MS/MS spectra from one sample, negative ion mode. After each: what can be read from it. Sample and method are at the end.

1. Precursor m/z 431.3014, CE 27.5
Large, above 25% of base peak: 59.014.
C23H43O7-; most likely C23H44O7 as [M-H]-. No structure assigned.
Assigned peaks: 59.014: C2H3O2-
Ranked candidates: 5% CCCCCCCCCCC(O)C1CCC(C(O)CCC(O)C(O)COC(C)=O)O1 as [M-H]- | 3% 2-O-[(3r,6s)-3-(acetyloxy)-6-hydroxy-octadecanoyl]-glycerol, CCCCCCCCCCCCC(O)CCC(CC(=O)OC(CO)CO)OC(C)=O as [M-H]- | 3% 2-(2-hydroxyethoxy)ethyl (Z,12R)-12-hydroxyoctadec-9-enoate, CCCCCCC(O)CC=CCCCCCCCC(=O)OCCOCCO as [M+HCOO]- | 89% none of these

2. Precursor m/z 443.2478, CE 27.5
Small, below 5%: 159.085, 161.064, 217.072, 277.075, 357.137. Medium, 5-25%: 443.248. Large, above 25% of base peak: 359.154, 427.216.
Ranked ion formulas (unconfirmed): C23H39O6S- (score 0.17, explains 83%). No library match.

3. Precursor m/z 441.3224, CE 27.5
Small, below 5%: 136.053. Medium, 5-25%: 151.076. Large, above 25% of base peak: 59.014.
Tentative composition C25H45O6-.
Assigned peaks: 59.014: C2H3O2- | 151.076: C9H11O2-
Ranked candidates for C24H44O4 [M+HCOO]-: 12% butyl (Z,12R)-12-acetyloxyoctadec-9-enoate, CCCCCCC(CC=CCCCCCCCC(=O)OCCCC)OC(C)=O | 88% none of these

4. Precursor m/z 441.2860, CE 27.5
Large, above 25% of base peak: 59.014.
Tentative composition C24H41O7-.
Assigned peaks: 59.014: C2H3O2-

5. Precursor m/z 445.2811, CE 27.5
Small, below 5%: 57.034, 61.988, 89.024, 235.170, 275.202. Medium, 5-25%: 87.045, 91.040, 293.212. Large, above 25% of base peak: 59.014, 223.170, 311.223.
Ranked ion formulas (unconfirmed): C23H41O8- (score 0.89, explains 89%). The first would be C21H38O6 as [M+CH3COO]-. If C23H41O8-: assigned ions: 311.223 C18H31O4-, 293.212 C18H29O3-, 235.170 C15H23O2-, 223.170 C14H23O2-, 91.040 C3H7O3-, 87.045 C4H7O2-, 59.014 C2H3O2-. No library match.

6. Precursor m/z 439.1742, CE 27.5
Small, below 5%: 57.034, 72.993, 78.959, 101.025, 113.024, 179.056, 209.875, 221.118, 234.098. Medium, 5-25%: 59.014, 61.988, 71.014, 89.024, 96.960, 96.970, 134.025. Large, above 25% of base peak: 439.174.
Fragments with one fitting formula: 113.024 C5H5O3-, 101.025 C4H5O3-, 89.024 C3H5O3-, 72.993 C2HO3-, 71.014 C3H3O2-, 59.014 C2H3O2-, 57.034 C3H5O-. Formula: undetermined. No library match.

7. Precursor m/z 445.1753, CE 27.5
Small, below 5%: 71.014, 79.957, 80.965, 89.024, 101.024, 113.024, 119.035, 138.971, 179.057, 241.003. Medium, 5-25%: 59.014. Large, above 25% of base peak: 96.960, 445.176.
Fragments with one fitting formula: 59.014 C2H3O2-. Ranked ion formulas (unconfirmed): C18H29N4O7S- (score 0.11, explains 97%). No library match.

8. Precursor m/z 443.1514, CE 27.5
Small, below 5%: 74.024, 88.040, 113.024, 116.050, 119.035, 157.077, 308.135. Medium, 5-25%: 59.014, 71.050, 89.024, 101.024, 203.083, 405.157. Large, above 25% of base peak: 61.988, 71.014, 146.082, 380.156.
Ranked ion formulas (unconfirmed): C15H27N2O13- (score 0.85, explains 92%). If C15H27N2O13-: fragments: 308.135 C12H22NO8-, 203.083 C11H11N2O2-, 146.082 C6H12NO3-, 119.035 C4H7O4-, 113.024 C5H5O3-, 101.024 C4H5O3-, 89.024 C3H5O3-, 88.040 C3H6NO2-, 71.050 C4H7O-, 71.014 C3H3O2-, 59.014 C2H3O2-. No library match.

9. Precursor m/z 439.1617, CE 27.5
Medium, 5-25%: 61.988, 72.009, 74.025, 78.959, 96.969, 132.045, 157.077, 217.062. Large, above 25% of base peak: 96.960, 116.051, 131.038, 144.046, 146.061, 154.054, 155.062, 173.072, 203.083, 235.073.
Fragments with one fitting formula: 157.077 C10H9N2-, 155.062 C10H7N2-, 116.051 C8H6N-, 74.025 C2H4NO2-, 72.009 C2H2NO2-. Formula: undetermined. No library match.

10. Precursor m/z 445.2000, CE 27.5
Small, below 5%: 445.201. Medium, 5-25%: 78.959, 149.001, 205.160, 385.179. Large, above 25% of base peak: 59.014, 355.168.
Neutral losses: C2H4O2 to 385.179. Ranked ion formulas (unconfirmed): C21H34O8P- (score 0.85, explains 96%). The first would be C21H35O8P as [M-H]-. If C21H34O8P-: assigned ions: 385.179 C19H30O6P-, 355.168 C18H28O5P-, 205.160 C14H21O-, 149.001 C4H6O4P-, 78.959 O3P-, 59.014 C2H3O2-. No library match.

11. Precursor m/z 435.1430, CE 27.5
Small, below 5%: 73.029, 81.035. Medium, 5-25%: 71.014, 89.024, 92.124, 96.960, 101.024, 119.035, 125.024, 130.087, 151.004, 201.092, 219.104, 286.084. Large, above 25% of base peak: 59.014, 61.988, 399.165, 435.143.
Neutral losses: HCl to 399.165. Fragments with one fitting formula: 130.087 C6H12NO2-, 125.024 C6H5O3-, 119.035 C4H7O4-, 101.024 C4H5O3-, 89.024 C3H5O3-, 81.035 C5H5O-, 73.029 C3H5O2-, 71.014 C3H3O2-, 59.014 C2H3O2-. Formula: undetermined. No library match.

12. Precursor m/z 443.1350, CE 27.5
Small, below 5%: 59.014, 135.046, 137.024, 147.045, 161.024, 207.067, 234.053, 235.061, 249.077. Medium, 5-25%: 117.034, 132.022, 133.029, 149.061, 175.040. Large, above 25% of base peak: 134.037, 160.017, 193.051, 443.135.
[M-H]- of C23H24O9; probably Diferuloyl glycerol, COc1cc(C=CC(=O)OCC(O)COC(=O)C=Cc2ccc(O)c(OC)c2)ccc1O or a near isomer.
Assigned peaks: 117.034: C8H5O- | 133.029: C8H5O2- | 134.037: C8H6O2-• | 149.061: C9H9O2- | 175.040: C10H7O3- | 193.051: C10H9O4- | 249.077: C13H13O5- (loss of C10H10O4) | 443.135: C23H23O9- precursor
Ranked candidates for C23H24O9 [M-H]-: 13% Diferuloyl glycerol, COc1cc(C=CC(=O)OCC(O)COC(=O)C=Cc2ccc(O)c(OC)c2)ccc1O | 87% none of these

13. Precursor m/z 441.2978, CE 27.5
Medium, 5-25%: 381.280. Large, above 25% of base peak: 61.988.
Ranked ion formulas (unconfirmed): C23H41N2O6- (score 0.09, explains 74%). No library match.

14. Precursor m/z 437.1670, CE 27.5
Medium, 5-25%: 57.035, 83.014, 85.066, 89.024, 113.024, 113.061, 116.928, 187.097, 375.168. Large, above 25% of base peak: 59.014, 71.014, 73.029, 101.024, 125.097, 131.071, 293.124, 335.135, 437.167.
C18H29O12-; most likely C18H30O12 as [M-H]-. No structure assigned.
Assigned peaks: 57.035: C3H5O- | 59.014: C2H3O2- | 71.014: C3H3O2- | 73.029: C3H5O2- | 83.014: C4H3O2- | 85.066: C5H9O- | 89.024: C3H5O3- | 101.024: C4H5O3- | 113.024: C5H5O3- | 113.061: C6H9O2- | 125.097: C8H13O- | 131.071: C6H11O3- | 187.097: C9H15O4- | 293.124: C12H21O8- (loss of C6H8O4) | 335.135: C14H23O9- (loss of C4H6O3) | 437.167: C18H29O12- precursor

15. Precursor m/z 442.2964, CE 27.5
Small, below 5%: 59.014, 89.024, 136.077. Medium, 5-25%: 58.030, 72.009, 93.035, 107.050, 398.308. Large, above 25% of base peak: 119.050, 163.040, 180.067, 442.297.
A weak lead: FA 18:2 amide of tyrosine, C27H41NO4, [M-H]-.
Assigned peaks: 58.030: C2H4NO- | 72.009: C2H2NO2- | 93.035: C6H5O- | 107.050: C7H7O- | 119.050: C8H7O- | 163.040: C9H7O3- | 180.067: C9H10NO3- | 442.297: C27H40NO4- precursor

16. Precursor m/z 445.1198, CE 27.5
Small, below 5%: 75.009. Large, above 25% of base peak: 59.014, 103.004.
Ranked ion formulas (unconfirmed): C15H25O15- (score 0.83, explains 100%); C28H17N2O4- (score 0.09, explains 100%). If C15H25O15-: assigned ions: 103.004 C3H3O4-, 59.014 C2H3O2-. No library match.

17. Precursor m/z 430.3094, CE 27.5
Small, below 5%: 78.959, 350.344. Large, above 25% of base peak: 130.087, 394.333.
A weak lead: FA 18:1 amide of leucine, C24H45NO3, [M+Cl]-.
Assigned peaks: 130.087: C6H12NO2- | 394.333: C24H44NO3- (loss of HCl)

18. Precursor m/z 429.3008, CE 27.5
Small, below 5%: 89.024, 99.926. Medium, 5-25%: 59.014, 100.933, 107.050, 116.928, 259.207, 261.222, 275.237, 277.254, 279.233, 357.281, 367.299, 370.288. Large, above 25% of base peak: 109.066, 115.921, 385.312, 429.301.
C27H41O4-; most likely C27H42O4 as [M-H]-. No structure assigned.
Assigned peaks: 59.014: C2H3O2- | 89.024: C3H5O3- | 107.050: C7H7O- | 109.066: C7H9O- | 259.207: C18H27O- (loss of C9H14O3) | 261.222: C18H29O- (loss of C9H12O3) | 275.237: C19H31O- (loss of C8H10O3) | 277.254: C19H33O- (loss of C8H8O3) | 279.233: C18H31O2- (loss of C9H10O2) | 367.299: C26H39O- (loss of CH2O3) | 385.312: C26H41O2- (loss of CO2) | 429.301: C27H41O4- precursor
Ranked candidates for C27H42O4 [M-H]-: 17% Eichlerialactone, C=C(C)C1CCC2(C)C(CCC3C(C4(C)CCC(=O)O4)CCC32C)C1(C)CCC(=O)O | 83% none of these

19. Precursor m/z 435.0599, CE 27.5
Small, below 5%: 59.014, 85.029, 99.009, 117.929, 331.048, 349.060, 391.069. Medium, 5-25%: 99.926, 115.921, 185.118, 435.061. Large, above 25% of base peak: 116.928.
Reads as inorganic or metal-containing ion.

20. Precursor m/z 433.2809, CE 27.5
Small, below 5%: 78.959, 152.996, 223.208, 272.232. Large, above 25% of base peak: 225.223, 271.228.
Tentative composition C22H41O8-. Likely class: Fatty Acyls.
Assigned peaks: 225.223: C15H29O- | 271.228: C16H31O3- (loss of C6H10O5)
Ranked candidates for C22H42O8 [M-H]-: 8% 16-(beta-glucopyranosyloxy)hexadecanoic acid, O=C(O)CCCCCCCCCCCCCCCOC1OC(CO)C(O)C(O)C1O | 4% CCCCCCCCCCCCCCC(O)C(=O)OC1OC(CO)C(O)C(O)C1O (in silico) | 88% none of these

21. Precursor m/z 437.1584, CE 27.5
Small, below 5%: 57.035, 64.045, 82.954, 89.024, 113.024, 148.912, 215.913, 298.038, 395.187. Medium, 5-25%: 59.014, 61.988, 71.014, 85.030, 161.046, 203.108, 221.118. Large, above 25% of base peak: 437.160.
Tentative composition C19H30ClO9-.
Assigned peaks: 57.035: C3H5O- | 59.014: C2H3O2- | 71.014: C3H3O2- | 82.954: ClO3- | 85.030: C4H5O2- | 89.024: C3H5O3- | 113.024: C5H5O3- | 161.046: C6H9O5- | 203.108: C13H15O2- | 221.118: C13H17O3- | 437.160: C19H30ClO9- precursor

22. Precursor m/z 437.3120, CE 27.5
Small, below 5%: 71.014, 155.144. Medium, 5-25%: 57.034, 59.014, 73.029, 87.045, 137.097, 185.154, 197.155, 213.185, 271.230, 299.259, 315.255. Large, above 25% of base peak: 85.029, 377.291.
Neutral losses: C2H4O2 to 377.291. Ranked ion formulas (unconfirmed): C22H45O8- (score 0.81, explains 88%); C23H41N4O4- (score 0.08, explains 98%). If C22H45O8-: fragment formulas: 377.291 C20H41O6-, 299.259 C18H35O3-, 213.185 C13H25O2-, 197.155 C12H21O2-, 185.154 C11H21O2-, 137.097 C9H13O-, 87.045 C4H7O2-, 85.029 C4H5O2-, 73.029 C3H5O2-, 59.014 C2H3O2-, 57.034 C3H5O-. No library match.

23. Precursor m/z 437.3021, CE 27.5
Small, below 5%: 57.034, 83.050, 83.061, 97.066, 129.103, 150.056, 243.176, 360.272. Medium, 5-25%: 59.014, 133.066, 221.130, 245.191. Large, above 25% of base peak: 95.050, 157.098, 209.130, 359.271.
Ranked ion formulas (unconfirmed): C24H41N2O5- (score 0.85, explains 93%). The first would be C24H42N2O5 as [M-H]-. If C24H41N2O5-: fragments: 359.271 C22H35N2O2-, 245.191 C17H25O-, 221.130 C12H17N2O2-, 209.130 C11H17N2O2-, 157.098 C7H13N2O2-, 133.066 C9H9O-, 95.050 C6H7O-, 83.061 C4H7N2-, 83.050 C5H7O-, 59.014 C2H3O2-. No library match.

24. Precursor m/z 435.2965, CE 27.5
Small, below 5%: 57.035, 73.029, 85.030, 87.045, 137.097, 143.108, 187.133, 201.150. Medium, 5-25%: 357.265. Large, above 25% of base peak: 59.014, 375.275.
Tentative composition C22H43O8-.
Assigned peaks: 59.014: C2H3O2- | 73.029: C3H5O2- | 87.045: C4H7O2- | 357.265: C20H37O5- (loss of C2H6O3) | 375.275: C20H39O6- (loss of C2H4O2)

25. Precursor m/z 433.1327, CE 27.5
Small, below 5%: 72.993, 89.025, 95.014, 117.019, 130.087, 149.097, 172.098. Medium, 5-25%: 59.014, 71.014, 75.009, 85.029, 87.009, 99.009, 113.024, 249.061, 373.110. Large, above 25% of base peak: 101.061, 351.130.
Fragments with one fitting formula: 113.024 C5H5O3-, 101.061 C5H9O2-, 99.009 C4H3O3-, 87.009 C3H3O3-, 85.029 C4H5O2-, 75.009 C2H3O3-, 71.014 C3H3O2-, 59.014 C2H3O2-. Formula: undetermined. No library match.

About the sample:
Study organism: Triticum aestivum
Instrument: Q Exactive
Data set: Reference metabolome of Triticum aestivum, several tissues, redundant spectra removed
